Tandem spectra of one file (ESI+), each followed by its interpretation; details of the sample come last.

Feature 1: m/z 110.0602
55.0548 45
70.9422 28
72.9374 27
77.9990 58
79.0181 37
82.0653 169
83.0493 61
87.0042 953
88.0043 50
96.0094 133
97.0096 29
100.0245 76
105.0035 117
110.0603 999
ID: Tentative composition C6H8NO+. This scan alone may not settle the call. Much of the strong signal is not assigned to this ion. It comes off at 39 s.

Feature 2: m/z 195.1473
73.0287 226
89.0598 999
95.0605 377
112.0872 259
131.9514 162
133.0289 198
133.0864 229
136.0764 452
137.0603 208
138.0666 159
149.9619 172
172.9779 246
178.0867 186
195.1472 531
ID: Tentative composition C9H20N2NaO+. Another ion of the same compound would help confirm this. Much of the strong signal is not assigned to this ion. It comes off at 39 s.

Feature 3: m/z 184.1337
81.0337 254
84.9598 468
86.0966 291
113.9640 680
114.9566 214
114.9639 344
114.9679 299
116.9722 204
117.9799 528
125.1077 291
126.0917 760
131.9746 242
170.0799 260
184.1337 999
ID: Tentative composition C10H18NO2+. Another ion of the same compound would help confirm this. Much of the strong signal is not assigned to this ion. It comes off at 40 s.

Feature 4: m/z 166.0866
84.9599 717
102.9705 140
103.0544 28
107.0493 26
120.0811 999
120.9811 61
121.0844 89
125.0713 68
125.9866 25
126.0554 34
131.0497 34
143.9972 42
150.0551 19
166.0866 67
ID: [M+H]+ of C9H11NO2, probably Phenylalanine, NC(Cc1ccccc1)C(=O)O. Estimated probability 0.82. It comes off at 41 s.
Ranked candidates for C9H11NO2 [M+H]+: 0.82 Phenylalanine, NC(Cc1ccccc1)C(=O)O; 0.18 other
Peak formulas, by exact mass: 120.0811 = C8H10N+ phenylalanine immonium; 166.0866 = C9H12NO2+ precursor

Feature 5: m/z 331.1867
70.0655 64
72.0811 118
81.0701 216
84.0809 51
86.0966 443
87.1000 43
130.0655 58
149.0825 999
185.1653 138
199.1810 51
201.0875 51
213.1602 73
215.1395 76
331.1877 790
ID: Tentative composition C15H27N2O6+. Another ion of the same compound would help confirm this. It comes off at 42 s.

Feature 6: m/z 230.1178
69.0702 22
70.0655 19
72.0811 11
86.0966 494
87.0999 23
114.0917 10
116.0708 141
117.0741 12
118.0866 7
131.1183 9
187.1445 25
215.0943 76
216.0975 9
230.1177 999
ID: Ion C14H16NO2+, likely [M+H]+ of C14H15NO2; structure open. It comes off at 42 s.

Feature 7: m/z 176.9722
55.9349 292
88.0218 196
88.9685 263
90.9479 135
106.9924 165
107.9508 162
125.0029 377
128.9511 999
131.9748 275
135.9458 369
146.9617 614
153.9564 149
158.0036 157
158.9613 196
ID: Likely inorganic or metal-containing ion. Estimated probability 0.80. It comes off at 43 s.

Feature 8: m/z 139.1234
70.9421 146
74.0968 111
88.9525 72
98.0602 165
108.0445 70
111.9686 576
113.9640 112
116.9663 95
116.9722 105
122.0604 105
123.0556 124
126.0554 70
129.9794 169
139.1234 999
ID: Tentative composition C8H15N2+. The call may need more than this one scan. Much of the strong signal is not assigned to this ion. It comes off at 45 s.

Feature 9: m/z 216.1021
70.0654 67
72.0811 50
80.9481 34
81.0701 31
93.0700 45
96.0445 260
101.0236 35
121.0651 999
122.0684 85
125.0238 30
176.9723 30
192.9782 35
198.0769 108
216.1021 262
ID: Ion C13H14NO2+, likely [M+H]+ of C13H13NO2; structure open. Estimated probability 0.75. It comes off at 45 s.
Ranked candidates for C13H14NO2 [M]+: 0.19 Oc1ccc(CC[n+]2cccc(O)c2)cc1 (in silico); 0.81 other
Peak formulas, by exact mass: 70.0654 = C4H8N+ (loss of C9H6O2); 93.0700 = C7H9+ (loss of C6H5NO2); 96.0445 = C5H6NO+ (loss of C8H8O); 121.0651 = C8H9O+ (loss of C5H5NO); 216.1021 = C13H14NO2+ precursor

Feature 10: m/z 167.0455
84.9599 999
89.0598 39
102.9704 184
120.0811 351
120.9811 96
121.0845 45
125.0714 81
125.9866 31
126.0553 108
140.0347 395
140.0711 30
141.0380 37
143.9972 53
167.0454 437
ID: Ion C7H7N2O3+, likely [M+H]+ of C7H6N2O3; structure open. Much of the strong signal is not assigned to this ion. It comes off at 45 s.

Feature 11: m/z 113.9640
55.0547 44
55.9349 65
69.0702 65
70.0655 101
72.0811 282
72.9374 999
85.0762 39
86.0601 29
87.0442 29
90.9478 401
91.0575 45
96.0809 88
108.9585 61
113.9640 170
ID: Likely iron adduct ion: FeC2H4NO+. Estimated probability 0.97. It comes off at 47 s.

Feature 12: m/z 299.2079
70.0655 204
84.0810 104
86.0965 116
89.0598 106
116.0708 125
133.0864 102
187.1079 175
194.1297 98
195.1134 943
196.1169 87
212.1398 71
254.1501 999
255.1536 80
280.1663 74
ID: Tentative composition C14H27N4O3+. Estimated probability 0.70. It comes off at 47 s.
Peak formulas, by exact mass: 70.0655 = C4H8N+; 84.0810 = C5H10N+; 86.0965 = C5H12N+; 116.0708 = C5H10NO2+ (loss of C9H17N3O); 187.1079 = C8H15N2O3+ (loss of C6H12N2); 194.1297 = C10H16N3O+ (loss of C4H11NO2); 195.1134 = C10H15N2O2+ (loss of C4H12N2O); 212.1398 = C10H18N3O2+ (loss of C4H9NO); 254.1501 = C12H20N3O3+ (loss of C2H7N)

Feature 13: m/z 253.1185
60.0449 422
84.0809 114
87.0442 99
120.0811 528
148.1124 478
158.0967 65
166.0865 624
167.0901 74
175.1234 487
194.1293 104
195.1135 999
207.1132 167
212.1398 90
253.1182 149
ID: Likely Ser-phe, NC(CO)C(=O)NC(Cc1ccccc1)C(=O)O or a close isomer (C12H16N2O4, [M+H]+). Class: Carboxylic acids and derivatives. Estimated probability 0.77. It comes off at 48 s.
Ranked candidates for C12H16N2O4 [M+H]+: 0.77 Ser-phe, NC(CO)C(=O)NC(Cc1ccccc1)C(=O)O; 0.23 other
Peak formulas, by exact mass: 60.0449 = C2H6NO+ (loss of C10H11NO3); 84.0809 = C5H10N+ (loss of C7H7NO4); 87.0442 = C4H7O2+ (loss of C8H10N2O2); 120.0811 = C8H10N+ (loss of C4H7NO4); 148.1124 = C10H14N+ (loss of C2H3NO4); 158.0967 = C11H12N+ (loss of CH5NO4); 166.0865 = C9H12NO2+ (loss of C3H5NO2); 175.1234 = C11H15N2+ (loss of CH2O4); 195.1135 = C10H15N2O2+ (loss of C2H2O2); 207.1132 = C11H15N2O2+ (loss of CH2O2); 253.1182 = C12H17N2O4+ precursor

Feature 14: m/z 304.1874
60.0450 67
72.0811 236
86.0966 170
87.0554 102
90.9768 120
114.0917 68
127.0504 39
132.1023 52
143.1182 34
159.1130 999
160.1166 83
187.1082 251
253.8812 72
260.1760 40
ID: [M+H]+ of C13H25N3O5; a weak lead is Ser-Val-Val, CC(C)C(NC(=O)C(NC(=O)C(N)CO)C(C)C)C(=O)O or something close to it. Estimated probability 0.63. It comes off at 49 s.
Ranked candidates for C13H25N3O5 [M+H]+: 0.63 Ser-Val-Val, CC(C)C(NC(=O)C(NC(=O)C(N)CO)C(C)C)C(=O)O; 0.37 other
Peak formulas, by exact mass: 60.0450 = C2H6NO+; 72.0811 = C4H10N+; 86.0966 = C5H12N+; 87.0554 = C3H7N2O+; 114.0917 = C6H12NO+ (loss of C7H14N2O4); 132.1023 = C6H14NO2+ (loss of C7H12N2O3); 159.1130 = C7H15N2O2+ (loss of C6H11NO3); 187.1082 = C8H15N2O3+ (loss of C5H11NO2)

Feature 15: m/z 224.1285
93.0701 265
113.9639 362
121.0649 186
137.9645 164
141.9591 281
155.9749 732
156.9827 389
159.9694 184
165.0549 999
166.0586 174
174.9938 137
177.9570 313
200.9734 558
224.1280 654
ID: Tentative composition C12H18NO3+. Much of the strong signal is not assigned to this ion. It comes off at 50 s.

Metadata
Species: Homo sapiens
Instrument: Q Exactive
Preparation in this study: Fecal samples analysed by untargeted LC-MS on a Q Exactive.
Clinical group: inflammatory bowel disease
Material: feces
Project: IBD Stool Samples Metabolomics
